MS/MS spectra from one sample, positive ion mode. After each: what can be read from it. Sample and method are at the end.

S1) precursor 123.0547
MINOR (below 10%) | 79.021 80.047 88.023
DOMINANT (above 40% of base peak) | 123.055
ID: Ion C6H7N2O+, likely [M+H]+ of C6H6N2O; structure open. RT = 643 s

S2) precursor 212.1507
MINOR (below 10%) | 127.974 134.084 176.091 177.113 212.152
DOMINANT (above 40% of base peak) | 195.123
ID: Precursor loses NH3 to 195.123. RT = 651 s

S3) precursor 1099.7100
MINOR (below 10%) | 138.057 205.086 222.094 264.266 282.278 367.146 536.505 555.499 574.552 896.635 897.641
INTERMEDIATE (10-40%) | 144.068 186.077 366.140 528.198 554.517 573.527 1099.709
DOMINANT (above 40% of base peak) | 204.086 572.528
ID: Tentative composition C54H103N2O20+. RT = 656 s.
Annotated peaks: 186.077: C8H12NO4+ | 204.086: C8H14NO5+ | 264.266: C18H34N+ | 282.278: C18H36NO+ | 366.140: C14H24NO10+ | 896.635: C46H90NO15+ | 897.641: C47H93O15+ | 1099.709: precursor

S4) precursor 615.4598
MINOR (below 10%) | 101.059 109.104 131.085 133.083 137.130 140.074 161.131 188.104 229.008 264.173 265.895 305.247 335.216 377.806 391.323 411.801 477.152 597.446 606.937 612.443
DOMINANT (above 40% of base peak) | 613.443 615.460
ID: Tentative composition C36H64NaO6+. A better scan would help confirm this. RT = 678 s

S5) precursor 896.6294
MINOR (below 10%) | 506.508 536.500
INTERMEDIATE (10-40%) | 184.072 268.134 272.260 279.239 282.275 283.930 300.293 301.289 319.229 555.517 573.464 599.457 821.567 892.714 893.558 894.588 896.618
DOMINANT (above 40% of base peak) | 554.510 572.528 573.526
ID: Precursor loses C12H20O10 to 572.528. RT = 684 s

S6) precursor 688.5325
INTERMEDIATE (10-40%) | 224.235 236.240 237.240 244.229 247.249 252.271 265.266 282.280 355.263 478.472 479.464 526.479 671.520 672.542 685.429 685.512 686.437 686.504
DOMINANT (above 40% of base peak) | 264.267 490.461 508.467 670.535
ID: Tentatively the lipid HexCer 32:1;O3 (C38H73NO9, [M+H]+). RT = 691 s.
Annotated peaks: 224.235: C15H30N+ | 264.267: C18H34N+ | 282.280: C18H36NO+ | 355.263: C24H35O2+ | 479.464: C35H59+ | 490.461: C32H60NO2+ | 508.467: C32H62NO3+ | 526.479: C32H64NO4+

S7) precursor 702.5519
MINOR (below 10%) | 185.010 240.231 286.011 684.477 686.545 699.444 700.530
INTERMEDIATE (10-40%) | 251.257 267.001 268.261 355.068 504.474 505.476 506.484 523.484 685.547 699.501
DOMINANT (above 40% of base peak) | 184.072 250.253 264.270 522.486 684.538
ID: Precursor loses H2O to 684.538, C6H12O6 to 522.486. RT = 716 s

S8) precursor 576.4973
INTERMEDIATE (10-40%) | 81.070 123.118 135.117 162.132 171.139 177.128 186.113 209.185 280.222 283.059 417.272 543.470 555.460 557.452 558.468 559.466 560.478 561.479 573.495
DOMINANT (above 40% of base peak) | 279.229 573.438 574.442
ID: Tentative composition C36H66NO4+. This ion alone may not settle the call. RT = 737 s

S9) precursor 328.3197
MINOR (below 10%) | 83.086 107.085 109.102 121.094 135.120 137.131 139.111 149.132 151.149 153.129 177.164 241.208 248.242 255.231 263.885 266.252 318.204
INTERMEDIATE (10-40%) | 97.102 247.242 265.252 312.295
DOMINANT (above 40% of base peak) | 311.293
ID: Tentatively the lipid FA 18:1 ethyl ester (C20H38O2, [M+NH4]+). RT = 738 s.
Annotated peaks: 83.086: C6H11+ | 107.085: C8H11+ | 109.102: C8H13+ | 137.131: C10H17+ | 139.111: C9H15O+ | 149.132: C11H17+ | 151.149: C11H19+ | 177.164: C13H21+ | 247.242: C18H31+ (loss of C2H11NO2) | 255.231: C16H31O2+ (loss of C4H11N) | 265.252: C18H33O+ (loss of C2H9NO) | 311.293: C20H39O2+ (loss of NH3)

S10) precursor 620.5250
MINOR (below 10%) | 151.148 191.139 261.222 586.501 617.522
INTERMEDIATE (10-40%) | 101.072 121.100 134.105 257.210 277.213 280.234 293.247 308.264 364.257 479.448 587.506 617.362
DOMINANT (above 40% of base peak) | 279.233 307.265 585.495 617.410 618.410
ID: Tentative composition C38H70NO5+. This ion alone may not settle the call. RT = 747 s

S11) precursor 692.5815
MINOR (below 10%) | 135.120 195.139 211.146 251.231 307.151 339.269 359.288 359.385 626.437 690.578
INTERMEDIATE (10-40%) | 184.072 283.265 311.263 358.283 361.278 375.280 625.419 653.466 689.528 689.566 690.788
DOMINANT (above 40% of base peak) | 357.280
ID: Tentative composition C42H78NO6+. RT = 751 s

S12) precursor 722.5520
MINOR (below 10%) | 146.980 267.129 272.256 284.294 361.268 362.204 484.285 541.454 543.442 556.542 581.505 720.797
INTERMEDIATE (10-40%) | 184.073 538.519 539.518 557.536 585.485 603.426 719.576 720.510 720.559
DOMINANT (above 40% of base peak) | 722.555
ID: No annotation. RT = 758 s

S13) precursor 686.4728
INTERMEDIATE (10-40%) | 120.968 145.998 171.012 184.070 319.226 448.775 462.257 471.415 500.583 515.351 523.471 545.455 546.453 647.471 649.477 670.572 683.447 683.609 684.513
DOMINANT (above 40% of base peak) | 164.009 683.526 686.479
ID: Precursor loses C2H8NO4P to 545.455. RT = 765 s

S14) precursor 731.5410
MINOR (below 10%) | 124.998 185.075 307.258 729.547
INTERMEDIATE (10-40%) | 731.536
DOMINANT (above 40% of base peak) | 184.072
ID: Tentatively the lipid PC 32:2 (C40H76NO8P, [M+H]+). The selected precursor is its M+1 isotope peak. RT = 773 s

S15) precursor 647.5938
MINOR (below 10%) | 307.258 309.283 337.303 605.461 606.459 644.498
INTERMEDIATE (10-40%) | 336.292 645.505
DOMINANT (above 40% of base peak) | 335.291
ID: Tentative composition C40H80NaO4+. This ion alone may not settle the call. RT = 778 s.
Annotated peaks: 307.258: C18H36NaO2+

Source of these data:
Sample origin: Mus musculus
Mass spectrometer: maXis
Method: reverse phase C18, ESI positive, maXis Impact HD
Treatment: high-fat diet
Extract: ethanol-water (9:1)
Material: feces
Antibiotics: none
Strain: C57Bl/6
Genotype: wild type
Time: 6 months
Health: NASH, obesity
Data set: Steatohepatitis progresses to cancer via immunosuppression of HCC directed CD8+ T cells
